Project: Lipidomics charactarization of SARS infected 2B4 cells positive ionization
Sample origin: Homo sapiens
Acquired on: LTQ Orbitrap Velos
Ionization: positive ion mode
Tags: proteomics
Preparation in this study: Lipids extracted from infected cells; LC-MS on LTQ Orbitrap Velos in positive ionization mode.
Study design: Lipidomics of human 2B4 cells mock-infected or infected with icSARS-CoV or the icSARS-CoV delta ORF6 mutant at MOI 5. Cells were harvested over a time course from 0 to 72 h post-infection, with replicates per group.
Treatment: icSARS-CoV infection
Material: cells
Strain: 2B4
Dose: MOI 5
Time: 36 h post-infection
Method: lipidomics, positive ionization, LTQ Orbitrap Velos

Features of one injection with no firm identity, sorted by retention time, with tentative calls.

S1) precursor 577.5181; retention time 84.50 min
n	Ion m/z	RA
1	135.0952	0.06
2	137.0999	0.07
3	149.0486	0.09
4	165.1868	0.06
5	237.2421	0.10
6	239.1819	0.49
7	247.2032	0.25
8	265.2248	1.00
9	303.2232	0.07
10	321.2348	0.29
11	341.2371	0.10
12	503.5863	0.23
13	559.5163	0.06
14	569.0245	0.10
The ion is C37H69O4+. A better scan would help confirm this. Some main peaks are unassigned, so the spectrum may be mixed.

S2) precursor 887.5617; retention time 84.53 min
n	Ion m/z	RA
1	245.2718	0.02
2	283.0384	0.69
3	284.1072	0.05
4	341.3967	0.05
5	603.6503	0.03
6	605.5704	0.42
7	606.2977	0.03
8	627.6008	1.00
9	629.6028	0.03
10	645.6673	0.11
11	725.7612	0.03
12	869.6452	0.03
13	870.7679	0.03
Likely the lipid PI 38:4 (C47H83O13P, [M+H]+). A better scan would help confirm this. Confidence 0.77.

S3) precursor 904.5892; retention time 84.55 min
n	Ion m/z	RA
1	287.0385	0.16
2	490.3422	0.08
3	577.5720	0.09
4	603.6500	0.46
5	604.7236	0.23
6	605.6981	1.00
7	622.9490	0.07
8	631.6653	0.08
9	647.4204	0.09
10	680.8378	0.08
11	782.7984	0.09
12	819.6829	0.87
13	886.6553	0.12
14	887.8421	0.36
Tentative composition C47H87NO13P+. Some main peaks are unassigned, so the spectrum may be mixed.

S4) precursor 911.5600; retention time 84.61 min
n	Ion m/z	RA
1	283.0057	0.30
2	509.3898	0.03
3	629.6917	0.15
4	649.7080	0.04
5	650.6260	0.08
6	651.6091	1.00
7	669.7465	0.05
Tentatively the lipid PI 38:3 (C47H85O13P, [M+Na]+). A better scan would help confirm this. Confidence 0.66.
Peaks: m/z 651.6091 C45H79O2+

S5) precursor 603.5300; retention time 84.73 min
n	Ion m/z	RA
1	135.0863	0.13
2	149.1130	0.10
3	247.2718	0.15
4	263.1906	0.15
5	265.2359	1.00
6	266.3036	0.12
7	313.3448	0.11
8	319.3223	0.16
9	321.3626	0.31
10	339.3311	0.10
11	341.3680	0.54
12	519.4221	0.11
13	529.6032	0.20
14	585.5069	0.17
The ion is C39H71O4+. A better scan would help confirm this. Some main peaks are unassigned, so the spectrum may be mixed.

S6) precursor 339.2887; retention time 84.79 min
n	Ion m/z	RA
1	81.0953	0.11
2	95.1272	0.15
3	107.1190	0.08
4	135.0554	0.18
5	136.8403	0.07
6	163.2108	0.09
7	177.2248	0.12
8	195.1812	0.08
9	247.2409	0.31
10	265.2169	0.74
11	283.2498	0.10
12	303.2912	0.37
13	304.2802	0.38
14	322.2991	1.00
Tentative composition C21H39O3+. Some main peaks are unassigned, so the spectrum may be mixed.

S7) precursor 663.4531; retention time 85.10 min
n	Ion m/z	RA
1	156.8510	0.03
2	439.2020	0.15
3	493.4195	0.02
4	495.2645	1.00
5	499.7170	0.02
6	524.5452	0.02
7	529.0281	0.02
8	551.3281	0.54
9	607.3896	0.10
[M+H]+ of C42H63O4P; probably Tris(2,4-di-tert-butylphenyl)phosphate, CC(C)(C)c1ccc(OP(=O)(Oc2ccc(C(C)(C)C)cc2C(C)(C)C)Oc2ccc(C(C)(C)C)cc2C(C)(C)C)c(C(C)(C)C)c1 or a near isomer. Confidence 0.75.
Peaks: m/z 607.3896 C38H56O4P+ (C4H8 lost); m/z 551.3281 C34H48O4P+ (C8H16 lost); m/z 495.2645 C30H40O4P+ (C12H24 lost); m/z 439.2020 C26H32O4P+
Structure candidates for C42H63O4P [M+H]+, most likely first: Tris(2,4-di-tert-butylphenyl)phosphate, CC(C)(C)c1ccc(OP(=O)(Oc2ccc(C(C)(C)C)cc2C(C)(C)C)Oc2ccc(C(C)(C)C)cc2C(C)(C)C)c(C(C)(C)C)c1, p=43%; tris(3,5-ditert-butylphenyl) phosphate, CC(C)(C)c1cc(OP(=O)(Oc2cc(C(C)(C)C)cc(C(C)(C)C)c2)Oc2cc(C(C)(C)C)cc(C(C)(C)C)c2)cc(C(C)(C)C)c1, p=4%; none of these, p=53%

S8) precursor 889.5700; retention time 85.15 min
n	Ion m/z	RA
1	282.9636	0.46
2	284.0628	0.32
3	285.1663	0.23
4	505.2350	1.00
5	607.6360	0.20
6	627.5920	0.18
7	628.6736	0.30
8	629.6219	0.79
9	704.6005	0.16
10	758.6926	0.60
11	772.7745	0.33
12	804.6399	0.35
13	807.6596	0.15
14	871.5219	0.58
Tentative composition C47H84O13P+. The selected precursor is its M+2 isotope peak.

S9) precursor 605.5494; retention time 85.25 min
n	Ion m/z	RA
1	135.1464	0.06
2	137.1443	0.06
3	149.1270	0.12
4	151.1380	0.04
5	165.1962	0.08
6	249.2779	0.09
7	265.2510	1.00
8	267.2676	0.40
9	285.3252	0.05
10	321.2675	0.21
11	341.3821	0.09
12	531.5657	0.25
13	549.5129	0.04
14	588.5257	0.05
Tentative composition C39H73O4+. Confidence 0.80.
Peaks: m/z 267.2676 C18H35O+; m/z 265.2510 C18H33O+

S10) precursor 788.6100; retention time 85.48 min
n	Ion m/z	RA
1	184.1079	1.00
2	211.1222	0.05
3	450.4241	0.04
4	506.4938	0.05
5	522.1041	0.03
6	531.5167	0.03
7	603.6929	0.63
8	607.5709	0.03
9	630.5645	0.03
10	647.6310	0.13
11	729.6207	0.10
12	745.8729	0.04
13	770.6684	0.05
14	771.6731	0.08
Tentative composition C44H87NO8P+. A better scan would help confirm this.

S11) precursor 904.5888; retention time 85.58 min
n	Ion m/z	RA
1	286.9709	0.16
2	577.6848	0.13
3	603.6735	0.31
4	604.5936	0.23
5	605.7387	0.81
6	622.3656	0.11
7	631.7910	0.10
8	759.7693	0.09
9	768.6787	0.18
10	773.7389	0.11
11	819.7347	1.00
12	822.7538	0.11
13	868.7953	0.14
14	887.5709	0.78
Tentative composition C47H87NO13P+. A better scan would help confirm this. Some main peaks are unassigned, so the spectrum may be mixed.

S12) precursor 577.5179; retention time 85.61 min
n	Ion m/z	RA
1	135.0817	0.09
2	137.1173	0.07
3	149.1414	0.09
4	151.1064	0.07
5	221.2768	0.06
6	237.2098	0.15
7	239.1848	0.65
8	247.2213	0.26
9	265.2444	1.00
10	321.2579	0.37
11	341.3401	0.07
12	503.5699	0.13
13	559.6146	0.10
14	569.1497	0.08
The ion is C37H69O4+. A better scan would help confirm this. Some main peaks are unassigned, so the spectrum may be mixed.

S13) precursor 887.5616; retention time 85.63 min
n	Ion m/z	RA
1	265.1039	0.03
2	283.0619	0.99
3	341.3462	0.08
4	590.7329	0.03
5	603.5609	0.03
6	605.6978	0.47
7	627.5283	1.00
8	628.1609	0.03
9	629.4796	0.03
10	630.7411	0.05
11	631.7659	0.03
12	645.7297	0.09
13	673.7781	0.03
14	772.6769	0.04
Tentatively the lipid PI 38:4 (C47H83O13P, [M+H]+).

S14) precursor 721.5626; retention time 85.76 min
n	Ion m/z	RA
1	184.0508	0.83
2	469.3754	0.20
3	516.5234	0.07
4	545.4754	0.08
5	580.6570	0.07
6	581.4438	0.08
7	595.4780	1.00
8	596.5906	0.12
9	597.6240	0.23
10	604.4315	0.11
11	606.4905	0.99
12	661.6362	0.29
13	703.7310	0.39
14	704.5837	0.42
Tentative composition C42H78N2O5P+. A better scan would help confirm this.

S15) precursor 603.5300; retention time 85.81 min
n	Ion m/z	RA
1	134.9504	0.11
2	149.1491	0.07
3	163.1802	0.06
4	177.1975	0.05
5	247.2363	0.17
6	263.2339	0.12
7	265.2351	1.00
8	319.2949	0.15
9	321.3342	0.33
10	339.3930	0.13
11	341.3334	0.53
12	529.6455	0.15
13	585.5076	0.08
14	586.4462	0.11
The ion is C39H71O4+. A better scan would help confirm this. Some main peaks are unassigned, so the spectrum may be mixed.
